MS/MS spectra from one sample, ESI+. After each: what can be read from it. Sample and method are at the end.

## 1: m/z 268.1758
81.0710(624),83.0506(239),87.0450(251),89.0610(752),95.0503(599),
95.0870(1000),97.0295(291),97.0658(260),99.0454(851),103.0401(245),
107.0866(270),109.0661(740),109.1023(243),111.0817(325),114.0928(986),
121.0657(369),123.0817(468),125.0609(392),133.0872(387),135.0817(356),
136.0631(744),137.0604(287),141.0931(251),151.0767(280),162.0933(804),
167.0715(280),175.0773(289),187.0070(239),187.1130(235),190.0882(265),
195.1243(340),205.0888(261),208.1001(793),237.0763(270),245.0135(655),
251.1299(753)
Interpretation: Ion formula probably C11H26NO6+. This scan alone may not settle the call. Retention time: 1.2 min.

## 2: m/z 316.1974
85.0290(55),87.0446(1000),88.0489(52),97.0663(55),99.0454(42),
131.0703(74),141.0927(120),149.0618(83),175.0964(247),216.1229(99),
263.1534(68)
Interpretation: Low-mass fragments fit 87.0446 C4H7O2+, 85.0290 C4H5O2+. Retention time: 1.2 min.

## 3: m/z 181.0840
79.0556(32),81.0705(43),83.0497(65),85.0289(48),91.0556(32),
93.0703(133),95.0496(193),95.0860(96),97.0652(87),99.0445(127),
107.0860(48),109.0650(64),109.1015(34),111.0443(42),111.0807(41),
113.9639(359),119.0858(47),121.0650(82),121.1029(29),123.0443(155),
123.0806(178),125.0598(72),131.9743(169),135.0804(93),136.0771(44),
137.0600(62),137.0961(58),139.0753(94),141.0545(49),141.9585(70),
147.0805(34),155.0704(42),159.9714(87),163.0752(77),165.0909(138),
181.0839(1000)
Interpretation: Ion formula probably C8H14NaO3+. This spectrum alone may not be enough to confirm it. Retention time: 1.2 min.

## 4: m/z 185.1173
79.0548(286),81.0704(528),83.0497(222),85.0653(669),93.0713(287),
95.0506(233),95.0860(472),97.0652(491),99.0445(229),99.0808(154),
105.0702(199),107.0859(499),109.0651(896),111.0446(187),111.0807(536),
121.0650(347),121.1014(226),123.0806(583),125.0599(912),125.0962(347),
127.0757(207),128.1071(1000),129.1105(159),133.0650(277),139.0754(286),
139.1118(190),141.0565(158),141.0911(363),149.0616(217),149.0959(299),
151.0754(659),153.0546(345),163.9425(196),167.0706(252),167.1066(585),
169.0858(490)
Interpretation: C10H17O3+; most likely C10H16O3 as [M+H]+. No structure assigned. Retention time: 1.2 min.
Peak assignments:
79.0548: C6H7+ (C4H10O3 lost)
81.0704: C6H9+ (C4H8O3 lost)
83.0497: C5H7O+ (C5H10O2 lost)
85.0653: C5H9O+ (C5H8O2 lost)
95.0860: C7H11+ (C3H6O3 lost)
97.0652: C6H9O+ (C4H8O2 lost)
99.0445: C5H7O2+ (C5H10O lost)
99.0808: C6H11O+ (C4H6O2 lost)
105.0702: C8H9+ (C2H8O3 lost)
107.0859: C8H11+ (C2H6O3 lost)
109.0651: C7H9O+ (C3H8O2 lost)
111.0446: C6H7O2+ (C4H10O lost)
111.0807: C7H11O+ (C3H6O2 lost)
121.0650: C8H9O+ (C2H8O2 lost)
121.1014: C9H13+ (CH2O2 + H2O lost)
125.0599: C7H9O2+ (C3H8O lost)
125.0962: C8H13O+ (C2H4O2 lost)
127.0757: C7H11O2+ (C3H6O lost)
133.0650: C9H9O+ (CH8O2 lost)
139.0754: C8H11O2+ (C2H6O lost)
139.1118: C9H15O+ (CH2O2 lost)
141.0911: C8H13O2+ (C2H4O lost)
149.0959: C10H13O+ (2 H2O lost)
151.0754: C9H11O2+ (CH6O lost)
167.1066: C10H15O2+ (H2O lost)
169.0858: C9H13O3+ (CH4 lost)

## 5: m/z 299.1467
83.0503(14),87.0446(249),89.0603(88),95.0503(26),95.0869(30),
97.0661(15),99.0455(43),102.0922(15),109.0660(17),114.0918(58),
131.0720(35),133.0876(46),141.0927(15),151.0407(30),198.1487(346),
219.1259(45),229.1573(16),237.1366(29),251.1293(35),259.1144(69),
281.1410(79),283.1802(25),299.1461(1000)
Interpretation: Low-mass fragments fit 114.0918 C6H12NO+, 89.0603 C4H9O2+, 87.0446 C4H7O2+. Possible markers: 89.0603 (polyethylene glycol unit). Retention time: 1.3 min.

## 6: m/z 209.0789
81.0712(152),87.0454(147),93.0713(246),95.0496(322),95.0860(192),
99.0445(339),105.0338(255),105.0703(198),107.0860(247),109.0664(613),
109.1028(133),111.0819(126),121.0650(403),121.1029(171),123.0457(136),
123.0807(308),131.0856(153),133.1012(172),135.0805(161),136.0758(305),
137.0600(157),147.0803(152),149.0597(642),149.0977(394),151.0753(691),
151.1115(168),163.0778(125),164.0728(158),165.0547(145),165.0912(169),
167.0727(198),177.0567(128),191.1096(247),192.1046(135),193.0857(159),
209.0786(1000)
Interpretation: Low-mass fragments fit 137.0600 C8H9O2+, 136.0758 C8H10NO+, 135.0805 C9H11O+, 133.1012 C10H13+, 107.0860 C8H11+, 99.0445 C5H7O2+, 95.0860 C7H11+, 95.0496 C6H7O+. Possible markers: 136.0758 (tyrosine immonium). Retention time: 1.3 min.

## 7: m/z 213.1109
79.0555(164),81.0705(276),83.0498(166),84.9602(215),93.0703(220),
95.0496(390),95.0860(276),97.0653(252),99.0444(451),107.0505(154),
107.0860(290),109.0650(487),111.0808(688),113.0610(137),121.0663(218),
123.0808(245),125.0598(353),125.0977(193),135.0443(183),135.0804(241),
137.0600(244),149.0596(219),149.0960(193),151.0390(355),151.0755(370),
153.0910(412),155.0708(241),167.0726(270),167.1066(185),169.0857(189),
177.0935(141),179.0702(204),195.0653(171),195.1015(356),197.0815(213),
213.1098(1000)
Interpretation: Neutral losses: H2O to 195.1015, CH2O2 to 167.1066, C2H4O2 to 153.0910, CH2O2 + H2O to 149.0960. Low-mass fragments fit 155.0708 C8H11O3+, 149.0960 C10H13O+, 135.0804 C9H11O+, 125.0598 C7H9O2+, 111.0808 C7H11O+, 109.0650 C7H9O+, 107.0860 C8H11+, 99.0444 C5H7O2+, 97.0653 C6H9O+, 95.0860 C7H11+, 95.0496 C6H7O+, 93.0703 C7H9+, 83.0498 C5H7O+, 81.0705 C6H9+. Retention time: 1.3 min.

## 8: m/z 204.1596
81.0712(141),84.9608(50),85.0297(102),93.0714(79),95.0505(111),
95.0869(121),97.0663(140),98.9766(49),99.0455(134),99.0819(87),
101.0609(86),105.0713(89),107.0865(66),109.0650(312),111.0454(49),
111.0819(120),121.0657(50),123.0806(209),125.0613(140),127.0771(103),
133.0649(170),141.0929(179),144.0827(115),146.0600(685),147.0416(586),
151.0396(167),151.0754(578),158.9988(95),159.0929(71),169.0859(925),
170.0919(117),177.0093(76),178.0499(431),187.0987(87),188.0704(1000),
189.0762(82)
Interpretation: Ion formula probably C10H22NO3+. This spectrum alone may not be enough to confirm it. Some main peaks are unassigned, so the spectrum may be mixed. Retention time: 1.3 min.

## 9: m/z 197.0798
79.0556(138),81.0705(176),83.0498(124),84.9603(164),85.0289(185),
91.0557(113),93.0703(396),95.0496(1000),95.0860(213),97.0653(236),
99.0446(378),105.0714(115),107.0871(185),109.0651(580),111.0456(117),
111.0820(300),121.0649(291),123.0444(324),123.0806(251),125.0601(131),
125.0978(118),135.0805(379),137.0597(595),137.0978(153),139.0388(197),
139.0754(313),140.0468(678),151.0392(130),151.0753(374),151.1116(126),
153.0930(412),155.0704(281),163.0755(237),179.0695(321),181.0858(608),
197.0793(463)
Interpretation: Ion formula probably C10H13O4+. This scan alone may not settle the call. Retention time: 1.3 min.
Peak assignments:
81.0705: C6H9+ (C4H4O4 lost)
83.0498: C5H7O+ (C5H6O3 lost)
85.0289: C4H5O2+ (C6H8O2 lost)
93.0703: C7H9+ (C3H4O4 lost)
95.0496: C6H7O+ (C4H6O3 lost)
95.0860: C7H11+ (C3H2O4 lost)
97.0653: C6H9O+ (C4H4O3 lost)
99.0446: C5H7O2+ (C5H6O2 lost)
109.0651: C7H9O+ (C3H4O3 lost)
121.0649: C8H9O+ (C2H4O3 lost)
123.0444: C7H7O2+ (C3H6O2 lost)
125.0601: C7H9O2+ (C3H4O2 lost)
135.0805: C9H11O+ (CH2O3 lost)
137.0597: C8H9O2+ (C2H4O2 lost)
139.0388: C7H7O3+ (C3H6O lost)
139.0754: C8H11O2+ (C2H2O2 lost)
140.0468: C7H8O3+•
151.0392: C8H7O3+ (C2H6O lost)
151.0753: C9H11O2+ (CH2O2 lost)
155.0704: C8H11O3+ (C2H2O lost)
179.0695: C10H11O3+ (H2O lost)
197.0793: precursor

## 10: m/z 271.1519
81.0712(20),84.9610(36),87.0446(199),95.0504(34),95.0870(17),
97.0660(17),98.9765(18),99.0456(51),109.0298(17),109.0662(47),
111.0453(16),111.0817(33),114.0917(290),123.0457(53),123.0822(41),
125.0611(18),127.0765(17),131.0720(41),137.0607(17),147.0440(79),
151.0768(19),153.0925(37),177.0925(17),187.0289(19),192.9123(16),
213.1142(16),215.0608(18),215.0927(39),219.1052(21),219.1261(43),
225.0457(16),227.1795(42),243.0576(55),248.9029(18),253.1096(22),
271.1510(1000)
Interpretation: Low-mass fragments fit 114.0917 C6H12NO+, 87.0446 C4H7O2+. Retention time: 1.3 min.

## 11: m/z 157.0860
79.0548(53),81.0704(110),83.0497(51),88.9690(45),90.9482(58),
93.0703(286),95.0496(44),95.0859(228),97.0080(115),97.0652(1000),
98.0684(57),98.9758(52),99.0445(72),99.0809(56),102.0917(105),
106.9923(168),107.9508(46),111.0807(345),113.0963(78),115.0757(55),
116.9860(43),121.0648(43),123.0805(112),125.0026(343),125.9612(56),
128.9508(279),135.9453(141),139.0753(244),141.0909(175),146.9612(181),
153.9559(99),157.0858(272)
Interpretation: C8H13O3+; most likely C8H12O3 as [M+H]+. No structure assigned. Retention time: 1.3 min.
Peak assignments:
79.0548: C6H7+ (C2H6O3 lost)
81.0704: C6H9+ (C2H4O3 lost)
83.0497: C5H7O+ (C3H6O2 lost)
93.0703: C7H9+ (CH2O2 + H2O lost)
95.0496: C6H7O+ (C2H6O2 lost)
95.0859: C7H11+ (CH2O3 lost)
97.0652: C6H9O+ (C2H4O2 lost)
99.0445: C5H7O2+ (C3H6O lost)
99.0809: C6H11O+ (C2H2O2 lost)
111.0807: C7H11O+ (CH2O2 lost)
113.0963: C7H13O+ (CO2 lost)
115.0757: C6H11O2+ (C2H2O lost)
121.0648: C8H9O+ (2 H2O lost)
139.0753: C8H11O2+ (H2O lost)
157.0858: precursor

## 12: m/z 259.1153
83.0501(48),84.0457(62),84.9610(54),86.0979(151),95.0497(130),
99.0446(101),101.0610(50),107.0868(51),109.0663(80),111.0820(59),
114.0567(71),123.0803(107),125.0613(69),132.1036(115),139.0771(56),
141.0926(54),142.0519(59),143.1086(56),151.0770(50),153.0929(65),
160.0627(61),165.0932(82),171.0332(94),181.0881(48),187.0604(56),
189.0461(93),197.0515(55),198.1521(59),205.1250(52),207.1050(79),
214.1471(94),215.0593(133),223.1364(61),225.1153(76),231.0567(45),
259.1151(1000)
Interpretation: Low-mass fragments fit 95.0497 C6H7O+. Retention time: 1.3 min.

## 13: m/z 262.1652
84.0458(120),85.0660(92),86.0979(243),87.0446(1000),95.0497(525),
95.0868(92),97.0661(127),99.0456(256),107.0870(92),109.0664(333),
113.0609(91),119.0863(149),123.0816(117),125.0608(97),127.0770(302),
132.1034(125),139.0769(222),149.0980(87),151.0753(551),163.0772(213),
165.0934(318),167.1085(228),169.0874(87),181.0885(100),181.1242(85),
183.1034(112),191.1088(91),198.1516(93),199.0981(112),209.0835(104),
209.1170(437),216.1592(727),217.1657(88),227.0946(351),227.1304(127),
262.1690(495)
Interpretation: Ion formula probably C12H24NO5+. Retention time: 1.3 min.

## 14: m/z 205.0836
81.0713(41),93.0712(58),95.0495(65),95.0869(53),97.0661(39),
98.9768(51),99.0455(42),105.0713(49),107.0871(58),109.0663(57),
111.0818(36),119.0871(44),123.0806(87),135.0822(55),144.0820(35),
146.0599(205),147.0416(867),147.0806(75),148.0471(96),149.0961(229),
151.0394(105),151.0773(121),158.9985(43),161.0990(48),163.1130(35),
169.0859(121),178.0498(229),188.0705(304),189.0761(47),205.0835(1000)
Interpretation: Ion formula probably C10H14NaO3+. This scan alone may not settle the call. Retention time: 1.3 min.
Peak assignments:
95.0495: C6H7O+ (C4H7NaO2 lost)
147.0416: C7H8NaO2+ (C3H6O lost)
147.0806: C10H11O+ (H3NaO2 lost)
169.0859: C9H13O3+ (CHNa lost)
205.0835: precursor

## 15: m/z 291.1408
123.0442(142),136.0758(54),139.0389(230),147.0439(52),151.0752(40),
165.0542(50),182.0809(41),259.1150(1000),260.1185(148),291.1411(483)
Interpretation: Ion formula probably C11H24NaO7+. Another ion of the same compound would help confirm this. Retention time: 1.3 min.
Peak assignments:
123.0442: C7H7O2+ (C4H17NaO5 lost)
139.0389: C7H7O3+ (C4H17NaO4 lost)
151.0752: C9H11O2+ (C2H13NaO5 lost)
259.1150: C10H20NaO6+ (CH4O lost)
291.1411: precursor

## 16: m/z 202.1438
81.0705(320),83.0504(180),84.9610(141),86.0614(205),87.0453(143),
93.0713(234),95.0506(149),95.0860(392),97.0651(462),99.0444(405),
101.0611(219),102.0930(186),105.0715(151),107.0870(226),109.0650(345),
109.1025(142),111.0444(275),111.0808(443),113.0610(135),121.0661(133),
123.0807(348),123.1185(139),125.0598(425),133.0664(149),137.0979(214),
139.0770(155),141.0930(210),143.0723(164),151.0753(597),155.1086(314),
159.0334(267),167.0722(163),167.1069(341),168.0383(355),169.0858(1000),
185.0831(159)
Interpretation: C10H20NO3+; most likely C10H16O3 as [M+NH4]+. No structure assigned. Retention time: 1.3 min.

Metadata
Source given for the study: environmental samples
Instrument: Q-Exactive
Preparation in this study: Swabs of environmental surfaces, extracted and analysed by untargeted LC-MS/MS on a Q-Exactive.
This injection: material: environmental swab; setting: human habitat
Title: MS Human Habitat Group 2
Keywords: Human habitat, metabolomics, meta-metabolomics
Repository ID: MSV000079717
